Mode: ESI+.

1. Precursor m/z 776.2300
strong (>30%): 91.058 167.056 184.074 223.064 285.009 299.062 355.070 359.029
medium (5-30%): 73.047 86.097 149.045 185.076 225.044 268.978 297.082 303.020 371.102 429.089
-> Likely siloxane background ion. (p = 0.95). Eluted at 6.4 min.

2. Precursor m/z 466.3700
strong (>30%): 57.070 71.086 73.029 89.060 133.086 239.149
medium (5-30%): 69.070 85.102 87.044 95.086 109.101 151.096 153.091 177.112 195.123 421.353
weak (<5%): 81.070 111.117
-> Fragments with one fitting formula: 109.101 C8H13+, 95.086 C7H11+, 89.060 C4H9O2+, 87.044 C4H7O2+, 85.102 C6H13+, 73.029 C3H5O2+, 71.086 C5H11+, 69.070 C5H9+, 57.070 C4H9+. Eluted at 6.5 min.

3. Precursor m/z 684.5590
strong (>30%): 60.045 71.086 [C5H11+] 89.060 133.086 264.268 [C18H34N+] 282.279 [C18H36NO+]
medium (5-30%): 57.070 [C4H9+] 69.070 [C5H9+] 81.070 [C6H9+] 83.086 [C6H11+] 85.101 [C6H13+] 87.044 [C4H7O2+] 95.086 [C7H11+] 97.101 [C7H13+] 177.112 265.251 300.289 [C18H38NO2+] 666.640
-> Composition C36H78NO10+; not identified further. A better scan would help confirm this. (p = 0.95). Eluted at 6.2 min.

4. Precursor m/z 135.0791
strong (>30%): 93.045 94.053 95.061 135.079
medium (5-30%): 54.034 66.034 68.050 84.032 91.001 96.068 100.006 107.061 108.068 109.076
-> Losses from the precursor: HCN to 108.068. Fragments with one fitting formula: 107.061 C6H7N2+, 95.061 C5H7N2+, 93.045 C5H5N2+, 68.050 C4H6N+, 66.034 C4H4N+. Eluted at 6.4 min.

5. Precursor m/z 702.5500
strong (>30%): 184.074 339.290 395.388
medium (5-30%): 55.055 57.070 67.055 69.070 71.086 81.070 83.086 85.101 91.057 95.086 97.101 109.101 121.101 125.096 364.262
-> Fragments with one fitting formula: 109.101 C8H13+, 97.101 C7H13+, 95.086 C7H11+, 85.101 C6H13+, 83.086 C6H11+, 81.070 C6H9+, 71.086 C5H11+, 69.070 C5H9+, 67.055 C5H7+, 57.070 C4H9+, 55.055 C4H7+. Eluted at 6.4 min.

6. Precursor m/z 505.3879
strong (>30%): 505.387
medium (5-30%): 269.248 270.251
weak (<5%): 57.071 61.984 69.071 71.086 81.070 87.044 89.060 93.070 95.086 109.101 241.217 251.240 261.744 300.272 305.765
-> Candidate ion formulas, none certain: C31H53O5+, score 0.62. Top candidate: [M+H]+ of C31H52O5. If C31H53O5+: assigned ions: 269.248 C17H33O2+, 241.217 C15H29O2+, 109.101 C8H13+, 95.086 C7H11+, 93.070 C7H9+, 87.044 C4H7O2+, 81.070 C6H9+, 71.086 C5H11+, 69.071 C5H9+, 57.071 C4H9+. Eluted at 6.3 min.

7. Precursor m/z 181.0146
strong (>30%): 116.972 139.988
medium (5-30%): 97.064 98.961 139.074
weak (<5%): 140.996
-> Likely inorganic or metal-containing ion. (p = 0.80). Eluted at 6.2 min.

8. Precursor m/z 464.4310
strong (>30%): 57.070 [C4H9+] 89.060 133.086
medium (5-30%): 59.050 [C3H7O+] 71.086 [C5H11+] 83.086 [C6H11+] 85.101 [C6H13+] 97.101 [C7H13+] 107.070 [C4H11O3+] 151.097 [C6H15O4+] 177.112 195.123 [C8H19O5+] 447.403 [C26H55O5+ (loss of NH3)]
weak (<5%): 447.345
-> [M+NH4]+ of C26H54O5; a weak lead is 2-[2-[2-(2-octadecoxyethoxy)ethoxy]ethoxy]ethanol, CCCCCCCCCCCCCCCCCCOCCOCCOCCOCCO or something close to it. (p = 0.52). Eluted at 6.3 min.
Ranked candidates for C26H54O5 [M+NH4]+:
- 2-[2-[2-(2-octadecoxyethoxy)ethoxy]ethoxy]ethanol, CCCCCCCCCCCCCCCCCCOCCOCCOCCOCCO (0.42)
- something else (0.58)

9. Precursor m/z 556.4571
strong (>30%): 81.070 [C6H9+] 87.044 [C4H7O2+] 209.117 [C12H17O3+]
medium (5-30%): 57.071 [C4H9+] 59.050 [C3H7O+] 73.029 [C3H5O2+] 83.049 [C5H7O+] 89.060 99.044 [C5H7O2+] 101.060 [C5H9O2+] 121.101 129.055 [C6H9O3+] 149.096 [C10H13O+] 163.112 [C11H15O+] 167.107 [C10H15O2+] 191.107 [C12H15O2+] 227.128 [C12H19O4+] 521.420 [C32H57O5+ (loss of H2O + NH3)]
-> Ion C32H62NO6+, likely [M+NH4]+ of C32H58O6; structure open. (p = 0.85). Eluted at 6.3 min.

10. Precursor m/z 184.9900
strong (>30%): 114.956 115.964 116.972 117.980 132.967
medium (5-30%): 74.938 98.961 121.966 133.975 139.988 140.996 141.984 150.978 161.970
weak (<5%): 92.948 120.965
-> Likely inorganic or metal-containing ion. (p = 0.80). Eluted at 6.4 min.

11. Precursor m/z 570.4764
strong (>30%): 59.050 [C3H7O+] 81.070 [C6H9+] 95.086 [C7H11+] 101.060 [C5H9O2+] 151.112 [C10H15O+] 153.128 [C10H17O+] 261.185 [C17H25O2+] 279.195 [C17H27O3+] 297.207 [C17H29O4+]
medium (5-30%): 109.101 [C8H13+] 111.081 [C7H11O+] 119.085 [C9H11+] 121.101 135.117 [C10H15+] 139.075 [C8H11O2+] 145.101 [C11H13+] 183.101 [C10H15O3+] 243.175 [C17H23O+]
-> Best ion formula, uncertain: C33H64NO6+. (p = 0.69). Eluted at 6.3 min.

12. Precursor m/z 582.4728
strong (>30%): 81.070 [C6H9+] 149.096 [C10H13O+] 167.107 [C10H15O2+] 195.101 [C11H15O3+] 209.117 [C12H17O3+]
medium (5-30%): 87.044 [C4H7O2+] 95.086 [C7H11+] 109.101 [C8H13+] 111.081 [C7H11O+] 121.102 125.097 133.101 151.112 [C10H15O+] 153.091 [C9H13O2+] 183.102 [C10H15O3+] 277.180 [C17H25O3+] 282.280 [C18H36NO+] 295.191 [C17H27O4+]
-> Best ion formula, uncertain: C34H64NO6+. This ion alone may not settle the call. (p = 0.62). Eluted at 6.4 min.

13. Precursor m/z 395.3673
strong (>30%): 81.070 [C6H9+] 95.086 [C7H11+] 133.101 145.101 [C11H13+] 147.117 [C11H15+] 159.117 [C12H15+] 395.368 [precursor]
medium (5-30%): 57.070 [C4H9+] 69.070 [C5H9+] 71.086 [C5H11+] 83.086 [C6H11+] 85.101 [C6H13+] 97.101 [C7H13+] 105.070 [C8H9+] 107.086 [C8H11+] 109.101 [C8H13+] 131.086 [C10H11+] 173.133 [C13H17+]
-> Ion C29H47+, likely [M+H-2H2O]+ of C29H50O2; structure open. (p = 0.86). Eluted at 6.3 min.

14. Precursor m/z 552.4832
strong (>30%): 89.060 133.086
medium (5-30%): 57.070 [C4H9+] 71.086 [C5H11+] 83.086 [C6H11+] 85.101 [C6H13+] 87.044 [C4H7O2+] 97.101 [C7H13+] 107.071 [C4H11O3+] 177.112 283.174 [C12H27O7+] 535.459 [C30H63O7+ (loss of NH3)]
weak (<5%): 58.066 73.065 [C4H9O+] 95.086 [C7H11+] 99.117 [C7H15+] 131.070 [C6H11O3+] 447.348
-> [M+NH4]+ of C30H62O7; a weak lead is CCCCCCCCCCCCCCCCCCOCCOCCOCCOCCOCCOCCO or something close to it. (p = 0.66). Eluted at 6.3 min.
Ranked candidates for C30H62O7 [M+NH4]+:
- CCCCCCCCCCCCCCCCCCOCCOCCOCCOCCOCCOCCO (0.66)
- something else (0.34)

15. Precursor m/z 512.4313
strong (>30%): 85.065 [C5H9O+] 99.044 [C5H7O2+] 101.060 [C5H9O2+] 113.060 [C6H9O2+] 133.101 175.112 [C12H15O+] 193.122 [C12H17O2+] 211.133 [C12H19O3+]
medium (5-30%): 55.055 [C4H7+] 81.070 [C6H9+] 83.086 [C6H11+] 105.070 [C8H9+] 119.086 [C9H11+] 129.055 [C6H9O3+] 147.117 [C11H15+] 151.112 [C10H15O+] 157.101 [C12H13+] 165.128 [C11H17O+]
-> Ion C30H58NO5+, likely [M+NH4]+ of C30H54O5; structure open. (p = 0.78). Eluted at 6.3 min.

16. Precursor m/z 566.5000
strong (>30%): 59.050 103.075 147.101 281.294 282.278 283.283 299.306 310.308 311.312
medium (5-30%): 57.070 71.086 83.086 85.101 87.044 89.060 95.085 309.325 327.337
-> Best ion formula, uncertain: C31H68NO7+. Eluted at 6.5 min.

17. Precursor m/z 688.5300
strong (>30%): 57.070 [C4H9+] 81.070 [C6H9+] 83.086 [C6H11+] 95.086 [C7H11+] 97.101 [C7H13+] 125.096 189.112 [C9H17O4+] 227.128 [C12H19O4+] 325.274 [C20H37O3+] 341.305 [C21H41O3+] 369.227 387.239 511.401
medium (5-30%): 69.070 [C5H9+] 71.086 [C5H11+] 109.101 [C8H13+] 184.074 [C5H15NO4P+] 483.404
-> Best ion formula, uncertain: C38H75NO7P+. A better scan would help confirm this. (p = 0.90). Eluted at 6.2 min.

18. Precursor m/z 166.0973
strong (>30%): 122.071 [C6H8N3+ (loss of C2H4O)] 124.087 [C6H10N3+ (loss of C2H2O)] 125.082 166.098 [precursor]
medium (5-30%): 83.061 [C4H7N2+ (loss of C4H5NO)] 107.060 [C6H7N2+ (loss of C2H5NO)] 148.087 [C8H10N3+ (loss of H2O)]
weak (<5%): 95.060 [C5H7N2+ (loss of C3H5NO)]
-> Ion C8H12N3O+, likely [M+H]+ of C8H11N3O; structure open. (p = 0.88). Eluted at 6.4 min.
Ranked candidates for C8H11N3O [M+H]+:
- N-[(2-methylpyrimidin-4-yl)methyl]acetamide, CC(=O)NCc1ccnc(C)n1 (0.05)
- CC(=O)Cc1cnc(C)nc1N (in silico) (0.05)
- Cc1ncc(CCC=O)c(N)n1 (in silico) (0.03)
- something else (0.87)

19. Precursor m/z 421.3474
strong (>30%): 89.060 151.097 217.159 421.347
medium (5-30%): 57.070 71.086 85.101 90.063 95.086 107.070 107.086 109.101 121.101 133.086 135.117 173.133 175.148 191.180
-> Composition C30H45O+; not identified further. A better scan would help confirm this. Eluted at 6.3 min.

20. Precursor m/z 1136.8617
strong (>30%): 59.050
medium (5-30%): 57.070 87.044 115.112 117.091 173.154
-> Fragments with one fitting formula: 87.044 C4H7O2+, 59.050 C3H7O+, 57.070 C4H9+. Eluted at 6.3 min.

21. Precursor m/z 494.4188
strong (>30%): 99.044 [C5H7O2+] 105.070 [C8H9+] 133.101 147.117 [C11H15+] 175.112 [C12H15O+] 193.123 [C12H17O2+]
medium (5-30%): 55.055 [C4H7+] 79.055 [C6H7+] 81.070 [C6H9+] 83.049 [C5H7O+] 93.070 [C7H9+] 95.086 [C7H11+] 101.060 [C5H9O2+] 119.086 [C9H11+] 157.102 [C12H13+]
-> Ion C30H56NO4+, likely [M+NH4]+ of C30H52O4; structure open. (p = 0.81). Eluted at 6.5 min.

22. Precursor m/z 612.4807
strong (>30%): 59.050 [C3H7O+] 74.097 81.070 [C6H9+] 99.044 [C5H7O2+] 103.075 [C5H11O2+] 111.081 [C7H11O+] 149.096 [C10H13O+] 167.107 [C10H15O2+] 183.102 [C10H15O3+] 229.108 [C11H17O5+] 293.175 [C17H25O4+]
medium (5-30%): 71.086 [C5H11+] 95.086 [C7H11+] 107.086 [C8H11+] 109.101 [C8H13+] 121.101 165.091 [C10H13O2+] 195.102 [C11H15O3+]
-> Best ion formula, uncertain: C35H66NO7+. (p = 0.59). Eluted at 6.4 min.

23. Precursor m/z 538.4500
strong (>30%): 99.044 [C5H7O2+] 175.112 [C12H15O+] 193.123 [C12H17O2+] 211.133 [C12H19O3+] 281.295 282.278 [C18H36NO+] 283.283
medium (5-30%): 55.055 [C4H7+] 81.070 [C6H9+] 83.086 [C6H11+] 85.065 [C5H9O+] 95.086 [C7H11+] 101.060 [C5H9O2+] 113.060 [C6H9O2+] 133.101 147.117 [C11H15+] 264.269 [C18H34N+] 299.305
-> Best ion formula, uncertain: C32H60NO5+. A better scan would help confirm this. (p = 0.76). Eluted at 6.3 min.

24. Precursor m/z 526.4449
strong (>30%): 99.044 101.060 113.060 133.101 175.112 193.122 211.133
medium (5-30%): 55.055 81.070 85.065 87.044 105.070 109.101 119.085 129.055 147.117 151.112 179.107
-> Candidate ion formulas, none certain: C31H60NO5+, score 0.67. If C31H60NO5+: peaks explained: 211.133 C12H19O3+, 193.122 C12H17O2+, 179.107 C11H15O2+, 175.112 C12H15O+, 151.112 C10H15O+, 147.117 C11H15+, 129.055 C6H9O3+, 119.085 C9H11+, 113.060 C6H9O2+, 109.101 C8H13+, 105.070 C8H9+, 101.060 C5H9O2+, 99.044 C5H7O2+, 87.044 C4H7O2+, 85.065 C5H9O+, 81.070 C6H9+, 55.055 C4H7+. Eluted at 6.4 min.

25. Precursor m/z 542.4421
strong (>30%): 81.070 [C6H9+] 167.107 [C10H15O2+] 209.117 [C12H17O3+]
medium (5-30%): 69.070 [C5H9+] 95.086 [C7H11+] 97.101 [C7H13+] 101.060 [C5H9O2+] 109.101 [C8H13+] 111.081 [C7H11O+] 121.101 125.060 [C7H9O2+] 129.055 [C6H9O3+] 149.096 [C10H13O+] 163.112 [C11H15O+] 191.107 [C12H15O2+] 227.128 [C12H19O4+] 507.406 [C31H55O5+ (loss of H2O + NH3)] 523.528
-> Ion C31H60NO6+, likely [M+NH4]+ of C31H56O6; structure open. A better scan would help confirm this. (p = 0.76). Eluted at 6.2 min.

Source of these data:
Organism or sample type: Homo sapiens
Acquired on: Q Exactive
This injection: method: C18 positive ESI, Q Exactive; extract: ethanol-water (9:1); clinical group: healthy; material: arm skin
Dataset: Amerindians UrbanizationGradient
Repository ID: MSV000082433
